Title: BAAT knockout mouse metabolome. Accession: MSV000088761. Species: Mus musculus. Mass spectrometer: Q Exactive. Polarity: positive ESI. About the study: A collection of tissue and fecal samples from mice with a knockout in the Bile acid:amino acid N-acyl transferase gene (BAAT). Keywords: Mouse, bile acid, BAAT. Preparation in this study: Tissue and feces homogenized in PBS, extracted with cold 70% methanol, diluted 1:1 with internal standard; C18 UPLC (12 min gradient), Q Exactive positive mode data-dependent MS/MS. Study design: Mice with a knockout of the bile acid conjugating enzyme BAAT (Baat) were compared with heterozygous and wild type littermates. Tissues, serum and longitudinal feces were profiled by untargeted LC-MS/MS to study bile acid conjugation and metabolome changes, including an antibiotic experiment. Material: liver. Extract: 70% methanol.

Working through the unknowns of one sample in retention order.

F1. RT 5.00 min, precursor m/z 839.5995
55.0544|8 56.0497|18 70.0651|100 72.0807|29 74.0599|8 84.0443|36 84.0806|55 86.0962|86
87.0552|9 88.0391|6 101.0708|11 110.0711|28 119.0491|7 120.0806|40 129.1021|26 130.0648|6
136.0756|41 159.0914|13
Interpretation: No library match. No formula scored well. Small ions: 159.0914 C10H11N2+, 130.0648 C9H8N+, 110.0711 C5H8N3+, 101.0708 C4H9N2O+, 88.0391 C3H6NO2+, 87.0552 C3H7N2O+, 86.0962 C5H12N+, 84.0806 C5H10N+, 84.0443 C4H6NO+, 74.0599 C3H8NO+, 72.0807 C4H10N+, 70.0651 C4H8N+, 56.0497 C3H6N+, 55.0544 C4H7+.

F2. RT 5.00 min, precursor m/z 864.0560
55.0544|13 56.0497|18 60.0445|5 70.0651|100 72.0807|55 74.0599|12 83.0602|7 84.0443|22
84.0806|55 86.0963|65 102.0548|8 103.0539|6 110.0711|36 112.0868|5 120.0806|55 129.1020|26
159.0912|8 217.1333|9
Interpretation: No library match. No formula scored well. Small ions: 159.0912 C10H11N2+, 112.0868 C5H10N3+, 110.0711 C5H8N3+, 103.0539 C8H7+, 102.0548 C4H8NO2+, 86.0963 C5H12N+, 84.0806 C5H10N+, 84.0443 C4H6NO+, 83.0602 C4H7N2+, 74.0599 C3H8NO+, 72.0807 C4H10N+, 70.0651 C4H8N+, 60.0445 C2H6NO+, 56.0497 C3H6N+, 55.0544 C4H7+.

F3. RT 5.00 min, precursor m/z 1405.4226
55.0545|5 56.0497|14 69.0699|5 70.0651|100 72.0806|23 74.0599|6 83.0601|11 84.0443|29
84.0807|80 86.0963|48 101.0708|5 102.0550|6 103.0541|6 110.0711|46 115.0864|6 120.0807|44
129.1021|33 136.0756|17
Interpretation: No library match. No formula scored well. Small ions: 115.0864 C5H11N2O+, 110.0711 C5H8N3+, 103.0541 C8H7+, 102.0550 C4H8NO2+, 101.0708 C4H9N2O+, 86.0963 C5H12N+, 84.0807 C5H10N+, 84.0443 C4H6NO+, 83.0601 C4H7N2+, 74.0599 C3H8NO+, 72.0806 C4H10N+, 70.0651 C4H8N+, 56.0497 C3H6N+, 55.0545 C4H7+.

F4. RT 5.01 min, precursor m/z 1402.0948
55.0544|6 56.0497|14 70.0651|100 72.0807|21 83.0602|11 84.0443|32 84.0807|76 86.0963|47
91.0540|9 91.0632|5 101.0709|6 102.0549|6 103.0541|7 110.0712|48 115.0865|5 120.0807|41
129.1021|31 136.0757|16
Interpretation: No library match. No formula scored well. Small ions: 115.0865 C5H11N2O+, 110.0712 C5H8N3+, 103.0541 C8H7+, 102.0549 C4H8NO2+, 101.0709 C4H9N2O+, 91.0540 C7H7+, 86.0963 C5H12N+, 84.0807 C5H10N+, 84.0443 C4H6NO+, 83.0602 C4H7N2+, 72.0807 C4H10N+, 70.0651 C4H8N+, 56.0497 C3H6N+, 55.0544 C4H7+.

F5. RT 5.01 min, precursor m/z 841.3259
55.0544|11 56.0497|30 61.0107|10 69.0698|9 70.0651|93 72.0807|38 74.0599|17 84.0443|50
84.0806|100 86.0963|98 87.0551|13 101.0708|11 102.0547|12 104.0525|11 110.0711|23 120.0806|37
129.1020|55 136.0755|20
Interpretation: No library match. No formula scored well. Small ions: 110.0711 C5H8N3+, 102.0547 C4H8NO2+, 101.0708 C4H9N2O+, 87.0551 C3H7N2O+, 86.0963 C5H12N+, 84.0806 C5H10N+, 84.0443 C4H6NO+, 74.0599 C3H8NO+, 72.0807 C4H10N+, 70.0651 C4H8N+, 69.0698 C5H9+, 56.0497 C3H6N+, 55.0544 C4H7+.

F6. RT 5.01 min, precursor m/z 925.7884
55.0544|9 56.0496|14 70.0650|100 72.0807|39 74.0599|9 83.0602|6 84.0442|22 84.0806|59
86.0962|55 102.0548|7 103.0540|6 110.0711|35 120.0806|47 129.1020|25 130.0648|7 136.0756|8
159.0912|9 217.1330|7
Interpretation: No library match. No formula scored well. Small ions: 159.0912 C10H11N2+, 130.0648 C9H8N+, 110.0711 C5H8N3+, 103.0540 C8H7+, 102.0548 C4H8NO2+, 86.0962 C5H12N+, 84.0806 C5H10N+, 84.0442 C4H6NO+, 83.0602 C4H7N2+, 74.0599 C3H8NO+, 72.0807 C4H10N+, 70.0650 C4H8N+, 56.0496 C3H6N+, 55.0544 C4H7+.

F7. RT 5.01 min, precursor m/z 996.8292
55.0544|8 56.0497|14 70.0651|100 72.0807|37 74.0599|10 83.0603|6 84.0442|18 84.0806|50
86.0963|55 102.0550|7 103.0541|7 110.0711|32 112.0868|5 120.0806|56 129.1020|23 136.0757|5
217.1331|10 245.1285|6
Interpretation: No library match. No formula scored well. Small ions: 112.0868 C5H10N3+, 110.0711 C5H8N3+, 103.0541 C8H7+, 102.0550 C4H8NO2+, 86.0963 C5H12N+, 84.0806 C5H10N+, 84.0442 C4H6NO+, 83.0603 C4H7N2+, 74.0599 C3H8NO+, 72.0807 C4H10N+, 70.0651 C4H8N+, 56.0497 C3H6N+, 55.0544 C4H7+.

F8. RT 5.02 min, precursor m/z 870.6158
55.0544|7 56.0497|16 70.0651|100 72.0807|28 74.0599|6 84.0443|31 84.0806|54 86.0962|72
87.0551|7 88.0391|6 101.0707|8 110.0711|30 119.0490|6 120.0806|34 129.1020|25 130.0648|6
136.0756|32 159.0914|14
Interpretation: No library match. No formula scored well. Small ions: 159.0914 C10H11N2+, 130.0648 C9H8N+, 110.0711 C5H8N3+, 101.0707 C4H9N2O+, 88.0391 C3H6NO2+, 87.0551 C3H7N2O+, 86.0962 C5H12N+, 84.0806 C5H10N+, 84.0443 C4H6NO+, 74.0599 C3H8NO+, 72.0807 C4H10N+, 70.0651 C4H8N+, 56.0497 C3H6N+, 55.0544 C4H7+.

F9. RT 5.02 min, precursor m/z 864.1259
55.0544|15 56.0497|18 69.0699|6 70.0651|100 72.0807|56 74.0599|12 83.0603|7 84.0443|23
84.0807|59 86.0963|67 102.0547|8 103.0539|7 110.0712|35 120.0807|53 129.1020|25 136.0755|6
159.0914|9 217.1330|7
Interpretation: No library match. No formula scored well. Small ions: 159.0914 C10H11N2+, 110.0712 C5H8N3+, 103.0539 C8H7+, 102.0547 C4H8NO2+, 86.0963 C5H12N+, 84.0807 C5H10N+, 84.0443 C4H6NO+, 83.0603 C4H7N2+, 74.0599 C3H8NO+, 72.0807 C4H10N+, 70.0651 C4H8N+, 69.0699 C5H9+, 56.0497 C3H6N+, 55.0544 C4H7+.

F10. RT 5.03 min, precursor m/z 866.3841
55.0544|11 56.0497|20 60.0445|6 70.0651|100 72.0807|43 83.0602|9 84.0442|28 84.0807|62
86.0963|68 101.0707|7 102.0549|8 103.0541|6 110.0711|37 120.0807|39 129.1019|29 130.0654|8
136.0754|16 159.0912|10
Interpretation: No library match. No formula scored well. Small ions: 159.0912 C10H11N2+, 130.0654 C9H8N+, 110.0711 C5H8N3+, 103.0541 C8H7+, 102.0549 C4H8NO2+, 101.0707 C4H9N2O+, 86.0963 C5H12N+, 84.0807 C5H10N+, 84.0442 C4H6NO+, 83.0602 C4H7N2+, 72.0807 C4H10N+, 70.0651 C4H8N+, 60.0445 C2H6NO+, 56.0497 C3H6N+, 55.0544 C4H7+.

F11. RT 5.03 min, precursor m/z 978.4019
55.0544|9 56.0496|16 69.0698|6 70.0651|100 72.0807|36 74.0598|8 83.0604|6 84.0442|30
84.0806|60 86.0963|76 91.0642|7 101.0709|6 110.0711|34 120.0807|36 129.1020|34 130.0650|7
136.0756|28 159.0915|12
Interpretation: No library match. No formula scored well. Small ions: 159.0915 C10H11N2+, 130.0650 C9H8N+, 110.0711 C5H8N3+, 101.0709 C4H9N2O+, 86.0963 C5H12N+, 84.0806 C5H10N+, 84.0442 C4H6NO+, 83.0604 C4H7N2+, 74.0598 C3H8NO+, 72.0807 C4H10N+, 70.0651 C4H8N+, 69.0698 C5H9+, 56.0496 C3H6N+, 55.0544 C4H7+.

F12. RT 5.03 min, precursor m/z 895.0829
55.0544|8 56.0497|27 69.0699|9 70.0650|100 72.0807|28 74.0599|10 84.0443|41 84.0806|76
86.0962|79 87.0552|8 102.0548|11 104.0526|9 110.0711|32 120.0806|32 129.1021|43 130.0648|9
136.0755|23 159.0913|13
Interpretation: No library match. No formula scored well. Small ions: 159.0913 C10H11N2+, 130.0648 C9H8N+, 110.0711 C5H8N3+, 102.0548 C4H8NO2+, 87.0552 C3H7N2O+, 86.0962 C5H12N+, 84.0806 C5H10N+, 84.0443 C4H6NO+, 74.0599 C3H8NO+, 72.0807 C4H10N+, 70.0650 C4H8N+, 69.0699 C5H9+, 56.0497 C3H6N+, 55.0544 C4H7+.

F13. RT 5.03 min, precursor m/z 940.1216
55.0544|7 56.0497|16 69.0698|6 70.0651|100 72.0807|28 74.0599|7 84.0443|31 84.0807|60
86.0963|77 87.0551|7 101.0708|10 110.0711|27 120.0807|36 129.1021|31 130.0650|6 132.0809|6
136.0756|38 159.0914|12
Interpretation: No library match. No formula scored well. Small ions: 159.0914 C10H11N2+, 132.0809 C9H10N+, 130.0650 C9H8N+, 110.0711 C5H8N3+, 101.0708 C4H9N2O+, 87.0551 C3H7N2O+, 86.0963 C5H12N+, 84.0807 C5H10N+, 84.0443 C4H6NO+, 74.0599 C3H8NO+, 72.0807 C4H10N+, 70.0651 C4H8N+, 69.0698 C5H9+, 56.0497 C3H6N+, 55.0544 C4H7+.

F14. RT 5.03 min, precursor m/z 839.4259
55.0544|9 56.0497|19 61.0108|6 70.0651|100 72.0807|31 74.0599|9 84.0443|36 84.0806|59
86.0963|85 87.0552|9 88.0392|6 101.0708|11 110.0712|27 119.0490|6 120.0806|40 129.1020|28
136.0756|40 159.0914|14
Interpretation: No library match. No formula scored well. Small ions: 159.0914 C10H11N2+, 110.0712 C5H8N3+, 101.0708 C4H9N2O+, 88.0392 C3H6NO2+, 87.0552 C3H7N2O+, 86.0963 C5H12N+, 84.0806 C5H10N+, 84.0443 C4H6NO+, 74.0599 C3H8NO+, 72.0807 C4H10N+, 70.0651 C4H8N+, 56.0497 C3H6N+, 55.0544 C4H7+.

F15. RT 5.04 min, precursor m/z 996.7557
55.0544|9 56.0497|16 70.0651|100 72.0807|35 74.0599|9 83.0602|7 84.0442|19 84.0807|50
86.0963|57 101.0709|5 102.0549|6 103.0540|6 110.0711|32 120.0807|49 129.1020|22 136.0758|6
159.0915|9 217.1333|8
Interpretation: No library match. No formula scored well. Small ions: 159.0915 C10H11N2+, 110.0711 C5H8N3+, 103.0540 C8H7+, 102.0549 C4H8NO2+, 86.0963 C5H12N+, 84.0807 C5H10N+, 84.0442 C4H6NO+, 83.0602 C4H7N2+, 74.0599 C3H8NO+, 72.0807 C4H10N+, 70.0651 C4H8N+, 56.0497 C3H6N+, 55.0544 C4H7+.
